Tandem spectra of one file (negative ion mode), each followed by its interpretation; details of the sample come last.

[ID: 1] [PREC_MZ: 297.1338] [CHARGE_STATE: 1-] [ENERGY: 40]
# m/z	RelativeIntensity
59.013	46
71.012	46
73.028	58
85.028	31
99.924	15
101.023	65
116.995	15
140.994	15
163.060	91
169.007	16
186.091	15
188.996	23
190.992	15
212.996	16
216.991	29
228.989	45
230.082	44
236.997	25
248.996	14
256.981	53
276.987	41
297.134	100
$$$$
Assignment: Best ion formula, uncertain: C15H21O6-. The spectrum may be mixed. RT = 350 s

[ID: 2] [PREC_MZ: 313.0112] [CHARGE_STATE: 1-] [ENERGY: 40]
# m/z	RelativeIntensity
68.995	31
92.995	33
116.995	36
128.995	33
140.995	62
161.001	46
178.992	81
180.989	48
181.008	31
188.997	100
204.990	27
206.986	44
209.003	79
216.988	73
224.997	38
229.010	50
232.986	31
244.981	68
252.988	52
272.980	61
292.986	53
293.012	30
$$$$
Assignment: Reads as metal adduct ion. The spectrum may be mixed. RT = 351 s

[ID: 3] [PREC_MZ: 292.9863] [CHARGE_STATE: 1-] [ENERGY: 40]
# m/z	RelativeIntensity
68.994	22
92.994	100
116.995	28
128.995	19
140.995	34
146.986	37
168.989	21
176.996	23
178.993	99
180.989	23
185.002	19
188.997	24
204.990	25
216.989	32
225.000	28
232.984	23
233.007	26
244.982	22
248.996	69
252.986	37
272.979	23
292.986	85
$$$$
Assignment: Reads as copper adduct ion (CuC11H8N3O3-). The spectrum may be mixed. RT = 351 s

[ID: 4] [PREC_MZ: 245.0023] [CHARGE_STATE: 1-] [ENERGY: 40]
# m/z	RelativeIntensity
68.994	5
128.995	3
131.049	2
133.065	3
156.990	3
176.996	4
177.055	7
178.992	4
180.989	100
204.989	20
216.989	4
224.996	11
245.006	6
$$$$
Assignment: Best ion formula, uncertain: C8H3F6O2-. Another ion of the same compound would help confirm this. Some main peaks are unassigned, so the spectrum may be mixed. The spectrum may be mixed. RT = 351 s

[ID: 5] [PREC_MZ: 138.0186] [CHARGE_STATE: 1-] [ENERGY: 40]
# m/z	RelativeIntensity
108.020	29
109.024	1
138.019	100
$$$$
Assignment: Ion C6H4NO3-, likely [M-H]- of C6H5NO3; structure open. RT = 351 s

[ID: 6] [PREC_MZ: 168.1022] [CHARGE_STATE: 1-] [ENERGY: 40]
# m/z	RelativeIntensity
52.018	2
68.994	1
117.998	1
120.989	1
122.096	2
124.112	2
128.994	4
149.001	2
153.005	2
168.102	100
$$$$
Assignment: Best ion formula, uncertain: C9H14NO2-. RT = 351 s

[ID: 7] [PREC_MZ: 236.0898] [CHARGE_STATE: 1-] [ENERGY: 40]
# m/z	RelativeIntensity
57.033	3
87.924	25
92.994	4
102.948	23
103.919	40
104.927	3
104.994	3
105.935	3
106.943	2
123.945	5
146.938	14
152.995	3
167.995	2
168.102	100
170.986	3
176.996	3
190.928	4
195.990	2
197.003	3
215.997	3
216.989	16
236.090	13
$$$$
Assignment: Best ion formula, uncertain: C10H15NNaO4-. Another ion of the same compound would help confirm this. Some main peaks are unassigned, so the spectrum may be mixed. The spectrum may be mixed. RT = 351 s

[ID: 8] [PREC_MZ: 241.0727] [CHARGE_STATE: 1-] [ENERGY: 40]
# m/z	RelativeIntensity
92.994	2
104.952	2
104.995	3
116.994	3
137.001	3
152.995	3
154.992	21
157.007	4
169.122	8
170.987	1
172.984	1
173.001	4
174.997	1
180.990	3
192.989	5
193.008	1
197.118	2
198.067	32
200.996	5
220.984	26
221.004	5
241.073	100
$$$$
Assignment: Ion formula C12H9N4O2-; adduct and structure open. The spectrum may be mixed. RT = 351 s

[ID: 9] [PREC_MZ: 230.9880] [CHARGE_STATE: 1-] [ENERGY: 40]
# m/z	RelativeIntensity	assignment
83.049	4
92.994	4	C3F3- (C4HF3O2 lost)
99.925	3
104.994	3	C4F3- (C3HF3O2 lost)
116.995	29	C5F3- (C2HF3O2 lost)
140.995	7
142.992	7	C4F5- (C3HFO2 lost)
144.989	4
147.005	6
154.992	5
162.998	6
163.039	4
164.995	3	C6HF4O- (CF2O lost)
166.991	4	C6F5- (CHFO2 lost)
170.986	6	C5F5O- (C2HFO lost)
171.005	4
182.987	34
190.992	24
202.993	7	C6HF6O- (CO lost)
210.980	22	C7F5O2- (HF lost)
210.999	15
230.986	100	C7HF6O2- (precursor)
$$$$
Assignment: Ion C7HF6O2-, likely [M-H]- of C7H2F6O2; structure open. A better scan would help confirm this. RT = 352 s

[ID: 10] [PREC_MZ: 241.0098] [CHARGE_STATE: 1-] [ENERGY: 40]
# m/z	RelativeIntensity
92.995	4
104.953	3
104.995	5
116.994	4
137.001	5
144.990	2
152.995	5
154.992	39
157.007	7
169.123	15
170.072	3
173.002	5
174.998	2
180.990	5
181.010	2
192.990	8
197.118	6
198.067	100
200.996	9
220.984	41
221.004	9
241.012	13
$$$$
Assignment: Ion formula C6H4F7O2-; adduct and structure open. A better scan would help confirm this. The spectrum may be mixed. RT = 352 s

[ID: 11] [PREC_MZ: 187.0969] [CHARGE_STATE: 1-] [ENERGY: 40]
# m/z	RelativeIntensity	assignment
57.033	3
68.994	4
92.995	6
97.065	10	C6H9O- (C3H6O3 lost)
99.004	2
116.049	3
116.995	43
123.080	5	C8H11O- (CH2O2 + H2O lost)
125.096	100	C8H13O- (CH2O3 lost)
126.100	4
143.107	2
147.005	4
166.992	39
169.086	3
187.097	84	C9H15O4- (precursor)
$$$$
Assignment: Ion C9H15O4-, likely [M-H]- of C9H16O4; structure open. RT = 352 s.
Candidates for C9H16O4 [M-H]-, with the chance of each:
Azelaic acid, O=C(O)CCCCCCCC(=O)O: 32%
Aspinonene, CC(O)C=CC(O)(CO)C1OC1C: 3%
none of these: 65%

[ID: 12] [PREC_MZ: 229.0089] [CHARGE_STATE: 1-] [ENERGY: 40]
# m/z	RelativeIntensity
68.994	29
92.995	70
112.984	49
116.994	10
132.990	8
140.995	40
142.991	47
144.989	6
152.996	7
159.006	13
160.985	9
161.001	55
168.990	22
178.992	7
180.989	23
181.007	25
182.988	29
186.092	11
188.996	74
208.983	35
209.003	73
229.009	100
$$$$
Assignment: Ion formula C7H5N2O7-; adduct and structure open. Another ion of the same compound would help confirm this. The spectrum may be mixed. RT = 352 s

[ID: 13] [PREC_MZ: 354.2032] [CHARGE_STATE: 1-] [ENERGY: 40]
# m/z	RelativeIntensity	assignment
82.029	5	C4H4NO-
92.994	4
127.050	7	C5H7N2O2-
130.086	56	C6H12NO2-
178.992	4
180.102	9	C10H14NO2- (C7H14N2O3 lost)
183.912	4
190.992	19
197.129	8	C10H17N2O2- (C7H11NO3 lost)
199.181	5	C11H23N2O- (C6H5NO4 lost)
204.989	7
210.999	19
220.981	6
221.007	7
223.108	24	C11H15N2O3- (C6H13NO2 lost)
231.008	10
251.012	6
266.987	4
270.980	6
285.975	5
310.215	10
354.203	100	C17H28N3O5- (precursor)
$$$$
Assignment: Ion formula C17H28N3O5-; adduct and structure open. A better scan would help confirm this. RT = 352 s

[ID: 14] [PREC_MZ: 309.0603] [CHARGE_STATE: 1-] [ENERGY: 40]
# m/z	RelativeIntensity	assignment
116.927	3
154.991	4
198.067	24	C11H8N3O- (C2H2NNaO3 lost)
200.996	3
204.989	52
224.995	22
240.987	5
241.012	2
241.073	100	C12H9N4O2- (CHNaO2 lost)
242.076	6
245.003	4
248.999	3
268.980	6
288.987	6
$$$$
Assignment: [M-H+HCOONa]- of C12H10N4O2; a weak lead is lumichrome, Cc1cc2nc3[nH]c(=O)[nH]c(=O)c3nc2cc1C or something close to it. Another ion of the same compound would help confirm this. The spectrum may be mixed. RT = 352 s

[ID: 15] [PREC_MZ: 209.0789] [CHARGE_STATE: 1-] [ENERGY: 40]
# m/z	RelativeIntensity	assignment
92.994	4	C3H2NaO2- (C6H12O2 lost)
111.005	1
140.995	2
141.091	27	C8H13O2- (CHNaO2 lost)
142.094	1
142.991	3
155.068	1
161.000	1
168.990	1
180.989	2
181.084	12	C8H14NaO3- (CO lost)
183.099	3
188.997	3
191.068	1
195.063	1	C8H12NaO4- (CH2 lost)
197.078	1
209.079	100	C9H14NaO4- (precursor)
$$$$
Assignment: Ion C9H14NaO4-, likely [M+Na-2H]- of C9H16O4; structure open. Another ion of the same compound would help confirm this. RT = 353 s

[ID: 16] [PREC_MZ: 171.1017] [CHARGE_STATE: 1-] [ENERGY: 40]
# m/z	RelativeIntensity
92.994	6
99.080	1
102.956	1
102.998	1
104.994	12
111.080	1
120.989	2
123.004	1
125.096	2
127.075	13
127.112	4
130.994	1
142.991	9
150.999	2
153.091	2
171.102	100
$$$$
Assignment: Best ion formula, uncertain: C9H15O3-. RT = 353 s

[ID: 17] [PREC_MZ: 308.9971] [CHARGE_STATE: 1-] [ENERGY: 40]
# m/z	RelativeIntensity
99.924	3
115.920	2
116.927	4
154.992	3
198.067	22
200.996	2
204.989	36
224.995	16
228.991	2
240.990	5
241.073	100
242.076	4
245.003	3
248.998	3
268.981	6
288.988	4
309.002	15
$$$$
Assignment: Best ion formula, uncertain: C12H3F6O3-. A better scan would help confirm this. Some main peaks are unassigned, so the spectrum may be mixed. The spectrum may be mixed. RT = 354 s

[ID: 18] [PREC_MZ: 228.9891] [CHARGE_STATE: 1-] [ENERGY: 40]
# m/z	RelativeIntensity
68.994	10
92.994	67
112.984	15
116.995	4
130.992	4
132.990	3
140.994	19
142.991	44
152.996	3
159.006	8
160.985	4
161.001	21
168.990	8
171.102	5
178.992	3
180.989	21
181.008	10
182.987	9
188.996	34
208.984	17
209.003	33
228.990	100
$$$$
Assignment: Ion formula C8F7-; adduct and structure open. Another ion of the same compound would help confirm this. RT = 354 s

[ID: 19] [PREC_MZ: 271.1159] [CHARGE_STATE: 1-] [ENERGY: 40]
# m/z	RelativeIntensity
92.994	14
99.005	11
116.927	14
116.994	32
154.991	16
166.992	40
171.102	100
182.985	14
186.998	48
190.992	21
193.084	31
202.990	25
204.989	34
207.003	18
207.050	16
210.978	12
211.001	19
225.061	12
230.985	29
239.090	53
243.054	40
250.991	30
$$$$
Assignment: Ion formula C11H20NaO6-; adduct and structure open. Another ion of the same compound would help confirm this. Some main peaks are unassigned, so the spectrum may be mixed. The spectrum may be mixed. RT = 354 s

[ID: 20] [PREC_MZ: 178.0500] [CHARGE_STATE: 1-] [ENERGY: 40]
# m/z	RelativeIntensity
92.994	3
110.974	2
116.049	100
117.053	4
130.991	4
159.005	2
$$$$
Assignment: Ranked ion formulas (unconfirmed): C9H8NO3-, score 0.93. Top candidate: [M-H]- of C9H9NO3. RT = 355 s

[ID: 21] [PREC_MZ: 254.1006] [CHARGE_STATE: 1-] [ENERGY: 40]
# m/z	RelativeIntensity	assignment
92.994	2
122.096	2
128.995	2
166.992	3
168.102	26	C9H14NO2- (CH3NaO3 lost)
170.987	3
181.897	3
183.912	5
186.113	33	C9H16NO3- (CHNaO2 lost)
188.068	18
190.084	2
194.987	4
208.095	100	C9H15NNaO3- (CH2O2 lost)
214.993	6
233.986	4
235.000	3
254.101	12	C10H17NNaO5- (precursor)
$$$$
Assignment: Best ion formula, uncertain: C10H17NNaO5-. Another ion of the same compound would help confirm this. RT = 355 s

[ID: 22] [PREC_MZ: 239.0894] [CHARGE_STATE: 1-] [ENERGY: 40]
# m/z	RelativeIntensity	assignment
96.959	4
102.956	3
127.111	2
128.995	3
154.992	4
170.986	2
171.102	100	C9H15O3- (CHNaO2 lost)
178.992	12
181.896	2
183.912	3
190.992	7
193.084	20	C9H14NaO3- (CH2O2 lost)
198.999	8
218.987	7
219.006	4
239.091	14	C10H16NaO5- (precursor)
$$$$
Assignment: Best ion formula, uncertain: C10H16NaO5-. Another ion of the same compound would help confirm this. RT = 355 s

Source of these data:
Source: Edwardsiella tarda
Mass spectrometer: Agilent 6470A
Sample: time: 5 h; strain: ATCC 15947; material: Bacterial cells; treatment: exogenous L-arginine; medium: M9 minimal medium; sample source: Wild-type
Data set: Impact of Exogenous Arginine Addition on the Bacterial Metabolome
